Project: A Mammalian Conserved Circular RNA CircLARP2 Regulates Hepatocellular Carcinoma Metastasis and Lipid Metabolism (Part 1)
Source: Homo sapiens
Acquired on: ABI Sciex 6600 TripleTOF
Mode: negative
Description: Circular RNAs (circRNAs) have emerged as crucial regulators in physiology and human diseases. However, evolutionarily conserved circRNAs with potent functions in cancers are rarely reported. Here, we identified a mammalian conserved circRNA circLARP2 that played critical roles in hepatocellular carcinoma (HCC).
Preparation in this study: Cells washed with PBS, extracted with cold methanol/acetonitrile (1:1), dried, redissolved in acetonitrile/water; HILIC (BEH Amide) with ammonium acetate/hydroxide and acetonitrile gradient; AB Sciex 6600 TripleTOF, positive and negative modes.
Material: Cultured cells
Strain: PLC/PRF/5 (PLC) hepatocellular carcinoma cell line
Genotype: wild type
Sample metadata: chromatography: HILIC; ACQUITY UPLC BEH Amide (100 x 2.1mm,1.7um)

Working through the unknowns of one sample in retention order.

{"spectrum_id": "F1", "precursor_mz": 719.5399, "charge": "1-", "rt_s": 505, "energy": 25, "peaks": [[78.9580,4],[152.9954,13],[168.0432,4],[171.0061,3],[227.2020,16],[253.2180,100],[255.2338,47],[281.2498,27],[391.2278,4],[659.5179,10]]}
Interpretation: Ion formula probably C38H76N2O8P-. This scan alone may not settle the call. The spectrum may be mixed.
Peak assignments: 227.2020 = C14H27O2-; 253.2180 = C16H29O2-; 255.2338 = C16H31O2-; 281.2498 = C18H33O2-

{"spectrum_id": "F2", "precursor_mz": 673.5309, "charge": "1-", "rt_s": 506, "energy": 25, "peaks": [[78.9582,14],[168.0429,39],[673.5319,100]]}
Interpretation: Ion C37H74N2O6P-, likely [M-H]- of C37H75N2O6P; structure open.
Peak assignments: 168.0429 = C4H11NO4P-; 673.5319 = C37H74N2O6P- precursor

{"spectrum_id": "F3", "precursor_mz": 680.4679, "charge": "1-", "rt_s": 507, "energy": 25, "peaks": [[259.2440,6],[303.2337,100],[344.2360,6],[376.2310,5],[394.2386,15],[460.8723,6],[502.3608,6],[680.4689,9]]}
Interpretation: Ion formula probably C38H67NO7P-.
Peak assignments: 259.2440 = C19H31-; 303.2337 = C20H31O2-; 394.2386 = C18H37NO6P-; 680.4689 = C38H67NO7P- precursor

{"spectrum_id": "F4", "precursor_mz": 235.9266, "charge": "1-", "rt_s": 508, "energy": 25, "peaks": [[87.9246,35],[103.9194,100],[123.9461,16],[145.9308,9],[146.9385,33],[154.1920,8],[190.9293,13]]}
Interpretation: Likely inorganic or metal-containing ion.

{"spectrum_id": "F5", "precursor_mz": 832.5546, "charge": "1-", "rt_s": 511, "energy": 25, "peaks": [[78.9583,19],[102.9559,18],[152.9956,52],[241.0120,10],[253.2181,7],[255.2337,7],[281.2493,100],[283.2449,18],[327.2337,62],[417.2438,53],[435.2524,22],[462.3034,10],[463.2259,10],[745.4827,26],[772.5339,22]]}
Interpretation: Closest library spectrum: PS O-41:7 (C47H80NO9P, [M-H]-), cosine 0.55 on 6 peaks; too weak to name it. No formula scored well. The spectrum may be mixed.

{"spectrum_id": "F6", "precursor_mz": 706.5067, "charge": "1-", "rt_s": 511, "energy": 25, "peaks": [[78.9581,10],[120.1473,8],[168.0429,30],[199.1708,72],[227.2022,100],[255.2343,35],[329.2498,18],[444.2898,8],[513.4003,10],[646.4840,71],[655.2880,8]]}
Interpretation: Ion C37H73NO9P-, likely [M+CH3COO]- of C35H70NO7P; structure open. This scan alone may not settle the call.
Peak assignments: 168.0429 = C4H11NO4P-; 199.1708 = C12H23O2-; 227.2022 = C14H27O2-; 255.2343 = C16H31O2-; 329.2498 = C22H33O2-; 444.2898 = C23H43NO5P-; 646.4840 = C35H69NO7P-

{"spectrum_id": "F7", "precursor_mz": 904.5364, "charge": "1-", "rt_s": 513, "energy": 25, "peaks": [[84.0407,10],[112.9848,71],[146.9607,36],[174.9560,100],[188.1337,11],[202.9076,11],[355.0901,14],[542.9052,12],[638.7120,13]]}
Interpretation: Ion formula probably C47H80NNaO12P-. Another ion of the same compound would help confirm this.

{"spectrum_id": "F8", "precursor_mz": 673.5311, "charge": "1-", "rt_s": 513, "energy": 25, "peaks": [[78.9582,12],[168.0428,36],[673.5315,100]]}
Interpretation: Ion C37H74N2O6P-, likely [M-H]- of C37H75N2O6P; structure open.
Peak assignments: 168.0428 = C4H11NO4P-; 673.5315 = C37H74N2O6P- precursor
